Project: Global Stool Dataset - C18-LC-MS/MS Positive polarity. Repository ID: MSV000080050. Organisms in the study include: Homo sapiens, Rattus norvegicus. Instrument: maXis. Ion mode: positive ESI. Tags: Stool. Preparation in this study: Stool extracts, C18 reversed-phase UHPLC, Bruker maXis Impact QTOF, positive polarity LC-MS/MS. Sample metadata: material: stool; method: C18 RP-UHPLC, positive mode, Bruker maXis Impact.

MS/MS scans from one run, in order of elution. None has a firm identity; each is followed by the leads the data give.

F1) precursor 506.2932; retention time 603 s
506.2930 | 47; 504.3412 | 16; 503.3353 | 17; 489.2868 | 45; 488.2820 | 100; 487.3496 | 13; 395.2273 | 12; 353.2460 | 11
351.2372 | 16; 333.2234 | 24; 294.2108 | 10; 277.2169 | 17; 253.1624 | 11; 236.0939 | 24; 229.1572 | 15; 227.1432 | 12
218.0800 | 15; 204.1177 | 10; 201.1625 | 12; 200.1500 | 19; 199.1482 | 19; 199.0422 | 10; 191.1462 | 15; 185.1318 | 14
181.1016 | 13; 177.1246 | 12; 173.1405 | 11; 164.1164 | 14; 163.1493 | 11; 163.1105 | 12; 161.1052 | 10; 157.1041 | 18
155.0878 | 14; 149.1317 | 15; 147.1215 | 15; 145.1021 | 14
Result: Tentative formulas, best first: C26H45NNaO5S+ (score 0.11, explains 86%). Precursor loses H2O to 488.2820. Fragments with one fitting formula: 163.1493 C12H19+, 145.1021 C11H13+.

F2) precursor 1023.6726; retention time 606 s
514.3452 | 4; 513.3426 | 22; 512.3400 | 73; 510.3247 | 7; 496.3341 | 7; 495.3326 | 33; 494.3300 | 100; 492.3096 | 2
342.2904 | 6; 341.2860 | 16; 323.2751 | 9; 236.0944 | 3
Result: Best ion formula, uncertain: C62H91N2O10+. Estimated probability 0.90.
Fragment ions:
m/z 323.2751 C24H35+
m/z 341.2860 C24H37O+

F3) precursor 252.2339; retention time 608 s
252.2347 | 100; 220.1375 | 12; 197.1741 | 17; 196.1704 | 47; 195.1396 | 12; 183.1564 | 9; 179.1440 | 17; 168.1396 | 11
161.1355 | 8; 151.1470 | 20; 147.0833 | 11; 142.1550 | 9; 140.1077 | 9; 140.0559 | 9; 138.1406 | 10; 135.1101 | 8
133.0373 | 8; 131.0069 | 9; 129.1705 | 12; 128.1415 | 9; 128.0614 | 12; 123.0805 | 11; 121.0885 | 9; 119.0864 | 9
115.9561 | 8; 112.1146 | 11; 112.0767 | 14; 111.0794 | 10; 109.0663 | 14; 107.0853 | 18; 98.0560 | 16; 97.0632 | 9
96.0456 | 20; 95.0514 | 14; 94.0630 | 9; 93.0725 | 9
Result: A weak lead: FA 12:2 amide of isobutylamine, C16H29NO, [M+H]+.

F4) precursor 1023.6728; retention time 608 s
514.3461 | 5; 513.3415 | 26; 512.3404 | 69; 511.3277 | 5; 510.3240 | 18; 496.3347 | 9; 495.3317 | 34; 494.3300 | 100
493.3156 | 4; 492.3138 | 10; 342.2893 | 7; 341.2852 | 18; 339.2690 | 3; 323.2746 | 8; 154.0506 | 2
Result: Best ion formula, uncertain: C62H91N2O10+. Likely class: Steroids and steroid derivatives. Estimated probability 0.90.
Fragment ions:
m/z 323.2746 C24H35+
m/z 341.2852 C24H37O+

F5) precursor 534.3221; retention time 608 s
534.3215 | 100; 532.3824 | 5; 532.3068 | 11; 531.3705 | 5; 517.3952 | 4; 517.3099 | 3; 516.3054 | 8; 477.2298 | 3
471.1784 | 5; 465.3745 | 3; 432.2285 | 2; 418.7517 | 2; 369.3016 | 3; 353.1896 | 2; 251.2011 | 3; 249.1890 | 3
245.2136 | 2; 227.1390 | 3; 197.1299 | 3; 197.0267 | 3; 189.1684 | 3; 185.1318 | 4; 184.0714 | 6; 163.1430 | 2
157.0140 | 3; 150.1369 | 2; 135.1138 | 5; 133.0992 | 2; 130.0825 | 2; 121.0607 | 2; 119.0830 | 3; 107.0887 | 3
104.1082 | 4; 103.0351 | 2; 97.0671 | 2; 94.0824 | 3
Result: Fragments with one fitting formula: 163.1430 C7H19N2O2+, 104.1082 C5H14NO+. Commonly read as 104.1082 (choline), though other structures fit.

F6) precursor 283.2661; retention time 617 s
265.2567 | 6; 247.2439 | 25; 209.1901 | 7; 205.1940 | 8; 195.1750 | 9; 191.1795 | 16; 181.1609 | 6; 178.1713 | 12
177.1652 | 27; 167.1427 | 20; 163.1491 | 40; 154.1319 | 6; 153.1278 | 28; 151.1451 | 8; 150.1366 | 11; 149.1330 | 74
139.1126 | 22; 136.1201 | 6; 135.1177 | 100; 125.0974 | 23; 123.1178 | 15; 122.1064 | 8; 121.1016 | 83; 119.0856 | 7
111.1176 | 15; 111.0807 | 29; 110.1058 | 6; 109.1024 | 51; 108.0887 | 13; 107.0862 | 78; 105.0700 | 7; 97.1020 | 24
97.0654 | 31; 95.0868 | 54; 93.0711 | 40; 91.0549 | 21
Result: Tentative formulas, best first: C18H35O2+ (score 0.83, explains 87%). If right, neutral C18H34O2, [M+H]+. Assuming C18H35O2+: peaks explained: 247.2439 C18H31+, 209.1901 C14H25O+, 205.1940 C15H25+, 195.1750 C13H23O+, 181.1609 C12H21O+, 167.1427 C11H19O+, 153.1278 C10H17O+, 149.1330 C11H17+, 139.1126 C9H15O+, 135.1177 C10H15+, 125.0974 C8H13O+, 123.1178 C9H15+, 121.1016 C9H13+, 119.0856 C9H11+, 111.1176 C8H15+, 111.0807 C7H11O+, 109.1024 C8H13+, 107.0862 C8H11+, 105.0700 C8H9+, 97.1020 C7H13+, 97.0654 C6H9O+, 95.0868 C7H11+, 93.0711 C7H9+, 91.0549 C7H7+. Precursor loses 2 H2O to 247.2439.

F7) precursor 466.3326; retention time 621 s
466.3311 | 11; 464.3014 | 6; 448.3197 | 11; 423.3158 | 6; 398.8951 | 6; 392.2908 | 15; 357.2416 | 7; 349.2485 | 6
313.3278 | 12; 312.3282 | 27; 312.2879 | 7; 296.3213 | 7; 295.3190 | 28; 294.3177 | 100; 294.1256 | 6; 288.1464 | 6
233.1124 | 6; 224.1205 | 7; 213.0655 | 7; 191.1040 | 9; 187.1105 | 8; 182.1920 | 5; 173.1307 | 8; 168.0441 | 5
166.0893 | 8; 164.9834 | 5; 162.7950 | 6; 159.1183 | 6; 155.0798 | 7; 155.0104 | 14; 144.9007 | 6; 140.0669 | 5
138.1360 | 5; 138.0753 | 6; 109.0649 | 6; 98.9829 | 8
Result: A weak lead: LPE O-18:1, C23H48NO6P, [M+H]+. Estimated probability 0.66.
Fragment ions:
m/z 98.9829 H4O4P+
m/z 109.0649 C7H9O+
m/z 155.0104 C3H8O5P+
m/z 159.1183 C12H15+
m/z 182.1920 C12H24N+
m/z 187.1105 C13H15O+
m/z 294.3177 C20H40N+ (C3H9O6P lost)
m/z 312.2879 C19H38NO2+ (C4H11O4P lost)
m/z 312.3282 C20H42NO+ (C3H7O5P lost)
m/z 349.2485 C18H38O4P+ (C5H11NO2 lost)
m/z 357.2416 C16H38O6P+ (C7H11N lost)
m/z 392.2908 C20H43NO4P+ (C3H6O2 lost)
m/z 448.3197 C23H47NO5P+ (H2O lost)
m/z 466.3311 C23H49NO6P+ (precursor)

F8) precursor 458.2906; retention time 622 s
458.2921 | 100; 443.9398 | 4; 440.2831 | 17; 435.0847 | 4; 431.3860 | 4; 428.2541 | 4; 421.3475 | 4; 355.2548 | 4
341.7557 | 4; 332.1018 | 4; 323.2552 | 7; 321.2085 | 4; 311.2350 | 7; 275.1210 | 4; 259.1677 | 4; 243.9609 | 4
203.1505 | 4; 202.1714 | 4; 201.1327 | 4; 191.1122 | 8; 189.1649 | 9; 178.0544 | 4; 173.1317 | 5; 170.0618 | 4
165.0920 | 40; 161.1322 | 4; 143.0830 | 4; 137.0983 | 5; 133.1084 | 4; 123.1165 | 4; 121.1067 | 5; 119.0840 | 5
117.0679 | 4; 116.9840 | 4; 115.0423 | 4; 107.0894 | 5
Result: Ion C25H41NNaO5+, likely [M+Na]+ of C25H41NO5; structure open. Likely class: Benzene and substituted derivatives. This ion alone may not settle the call. Estimated probability 0.83.
Fragment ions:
m/z 116.9840 C3HO5+
m/z 137.0983 C9H13O+
m/z 165.0920 C10H13O2+
m/z 170.0618 C11H8NO+
m/z 189.1649 C14H21+
m/z 321.2085 C19H29O4+ (C6H12NNaO lost)
m/z 323.2552 C18H36NaO3+ (C7H5NO2 lost)
m/z 440.2831 C25H39NNaO4+ (H2O lost)
m/z 458.2921 C25H41NNaO5+ (precursor)

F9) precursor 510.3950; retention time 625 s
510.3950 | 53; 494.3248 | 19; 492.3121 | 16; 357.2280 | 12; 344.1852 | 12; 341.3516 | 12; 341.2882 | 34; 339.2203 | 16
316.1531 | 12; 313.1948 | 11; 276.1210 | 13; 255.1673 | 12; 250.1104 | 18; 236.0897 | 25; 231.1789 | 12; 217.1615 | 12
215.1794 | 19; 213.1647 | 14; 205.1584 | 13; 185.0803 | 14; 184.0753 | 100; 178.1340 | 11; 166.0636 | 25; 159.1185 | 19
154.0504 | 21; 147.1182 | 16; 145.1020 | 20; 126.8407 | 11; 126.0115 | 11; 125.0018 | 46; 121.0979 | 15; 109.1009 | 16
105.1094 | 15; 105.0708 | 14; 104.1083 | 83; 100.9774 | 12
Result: Best ion formula, uncertain: C26H57NO6P+.

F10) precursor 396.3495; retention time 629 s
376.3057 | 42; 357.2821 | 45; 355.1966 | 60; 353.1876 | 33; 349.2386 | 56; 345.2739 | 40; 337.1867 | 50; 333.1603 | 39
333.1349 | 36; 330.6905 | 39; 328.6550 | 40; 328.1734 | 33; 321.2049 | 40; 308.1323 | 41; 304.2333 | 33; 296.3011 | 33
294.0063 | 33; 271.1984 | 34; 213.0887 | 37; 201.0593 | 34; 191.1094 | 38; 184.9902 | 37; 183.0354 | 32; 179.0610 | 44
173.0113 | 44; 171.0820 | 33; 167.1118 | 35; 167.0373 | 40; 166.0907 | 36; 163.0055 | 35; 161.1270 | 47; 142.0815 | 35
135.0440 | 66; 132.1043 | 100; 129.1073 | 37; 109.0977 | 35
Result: Best ion formula, uncertain: C24H46NO3+. A better scan would help confirm this.

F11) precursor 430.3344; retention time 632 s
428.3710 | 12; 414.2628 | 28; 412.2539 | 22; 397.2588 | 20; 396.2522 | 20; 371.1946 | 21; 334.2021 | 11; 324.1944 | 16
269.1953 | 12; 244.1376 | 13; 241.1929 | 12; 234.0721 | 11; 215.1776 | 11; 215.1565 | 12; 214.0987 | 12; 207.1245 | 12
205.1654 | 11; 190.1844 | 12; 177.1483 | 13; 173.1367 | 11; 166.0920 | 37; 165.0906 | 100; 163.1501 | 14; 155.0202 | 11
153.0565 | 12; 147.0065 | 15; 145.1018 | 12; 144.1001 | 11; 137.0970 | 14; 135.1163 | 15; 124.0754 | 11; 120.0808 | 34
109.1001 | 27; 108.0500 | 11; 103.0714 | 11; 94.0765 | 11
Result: Best ion formula, uncertain: C27H44NO3+. A better scan would help confirm this.

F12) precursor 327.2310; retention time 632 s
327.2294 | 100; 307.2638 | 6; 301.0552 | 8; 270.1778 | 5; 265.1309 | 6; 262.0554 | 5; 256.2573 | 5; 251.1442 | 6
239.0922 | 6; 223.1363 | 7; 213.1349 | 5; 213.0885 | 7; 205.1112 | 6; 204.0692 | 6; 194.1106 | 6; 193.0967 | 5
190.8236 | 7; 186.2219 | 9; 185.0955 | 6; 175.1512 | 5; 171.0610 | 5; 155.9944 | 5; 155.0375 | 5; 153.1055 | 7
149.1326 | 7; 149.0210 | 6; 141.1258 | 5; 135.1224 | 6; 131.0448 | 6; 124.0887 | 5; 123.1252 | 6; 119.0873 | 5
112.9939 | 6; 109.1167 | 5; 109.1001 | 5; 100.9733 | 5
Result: Best ion formula, uncertain: C20H32NaO2+. A better scan would help confirm this.

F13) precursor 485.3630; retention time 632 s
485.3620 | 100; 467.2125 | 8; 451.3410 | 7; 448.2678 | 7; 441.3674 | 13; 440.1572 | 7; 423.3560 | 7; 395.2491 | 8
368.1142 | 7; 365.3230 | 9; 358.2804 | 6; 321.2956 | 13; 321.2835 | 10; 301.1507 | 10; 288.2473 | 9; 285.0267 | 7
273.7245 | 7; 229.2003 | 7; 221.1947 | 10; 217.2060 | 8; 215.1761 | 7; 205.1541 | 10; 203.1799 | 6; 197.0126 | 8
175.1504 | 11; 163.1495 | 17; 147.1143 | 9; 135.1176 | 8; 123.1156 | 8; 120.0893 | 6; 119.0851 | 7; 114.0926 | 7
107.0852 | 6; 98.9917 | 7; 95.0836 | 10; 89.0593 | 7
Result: Best ion formula, uncertain: C31H49O4+. A better scan would help confirm this.

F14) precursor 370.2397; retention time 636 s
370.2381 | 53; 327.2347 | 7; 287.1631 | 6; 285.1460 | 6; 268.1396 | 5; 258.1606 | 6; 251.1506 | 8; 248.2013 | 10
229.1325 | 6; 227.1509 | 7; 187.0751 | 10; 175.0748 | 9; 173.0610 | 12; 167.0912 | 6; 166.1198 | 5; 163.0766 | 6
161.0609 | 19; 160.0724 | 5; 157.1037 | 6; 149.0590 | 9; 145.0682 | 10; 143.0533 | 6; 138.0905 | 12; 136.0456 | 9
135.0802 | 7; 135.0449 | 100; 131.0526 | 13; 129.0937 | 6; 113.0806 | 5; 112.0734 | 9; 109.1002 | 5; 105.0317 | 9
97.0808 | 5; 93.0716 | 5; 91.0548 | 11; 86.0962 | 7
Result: Best ion formula, uncertain: C23H32NO3+. Estimated probability 0.88.
Fragment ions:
m/z 86.0962 C5H12N+
m/z 91.0548 C7H7+
m/z 93.0716 C7H9+
m/z 109.1002 C8H13+
m/z 135.0449 C8H7O2+
m/z 135.0802 C9H11O+
m/z 138.0905 C8H12NO+
m/z 149.0590 C9H9O2+
m/z 161.0609 C10H9O2+
m/z 163.0766 C10H11O2+
m/z 173.0610 C11H9O2+ (C12H23NO lost)
m/z 175.0748 C11H11O2+ (C12H21NO lost)
m/z 187.0751 C12H11O2+ (C11H21NO lost)
m/z 248.2013 C16H26NO+ (C7H6O2 lost)
m/z 287.1631 C18H23O3+ (C5H9N lost)
m/z 327.2347 C22H31O2+ (HNCO lost)
m/z 370.2381 C23H32NO3+ (precursor)

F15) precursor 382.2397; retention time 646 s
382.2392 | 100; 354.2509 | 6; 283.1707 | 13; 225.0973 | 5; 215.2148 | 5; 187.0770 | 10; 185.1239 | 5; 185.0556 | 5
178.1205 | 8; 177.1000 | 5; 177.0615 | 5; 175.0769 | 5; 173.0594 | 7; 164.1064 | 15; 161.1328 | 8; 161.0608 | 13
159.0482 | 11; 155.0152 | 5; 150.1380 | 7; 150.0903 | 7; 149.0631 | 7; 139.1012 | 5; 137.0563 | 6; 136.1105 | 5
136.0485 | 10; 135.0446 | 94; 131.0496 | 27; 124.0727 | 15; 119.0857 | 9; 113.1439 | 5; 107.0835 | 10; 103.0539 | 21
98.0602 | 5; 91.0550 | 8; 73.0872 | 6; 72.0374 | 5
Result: Ion C24H32NO3+, likely [M+H]+ of C24H31NO3; structure open. Likely class: Benzodioxoles. Estimated probability 0.82.
Fragment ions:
m/z 91.0550 C7H7+
m/z 98.0602 C5H8NO+
m/z 103.0539 C8H7+
m/z 119.0857 C9H11+
m/z 131.0496 C9H7O+
m/z 135.0446 C8H7O2+
m/z 150.0903 C9H12NO+
m/z 161.0608 C10H9O2+
m/z 161.1328 C12H17+
m/z 164.1064 C10H14NO+
m/z 173.0594 C11H9O2+
m/z 175.0769 C11H11O2+
m/z 187.0770 C12H11O2+ (C12H21NO lost)
m/z 283.1707 C19H23O2+ (C5H9NO lost)
m/z 382.2392 C24H32NO3+ (precursor)
Chance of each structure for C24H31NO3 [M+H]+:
23% O=C(C=CC=CCCCCCCC=Cc1ccc2c(c1)OCO2)N1CCCC1
4% O=C(C=CC=CCCCCCC=Cc1ccc2c(c1)OCO2)N1CCCCC1 (in silico)
73% other
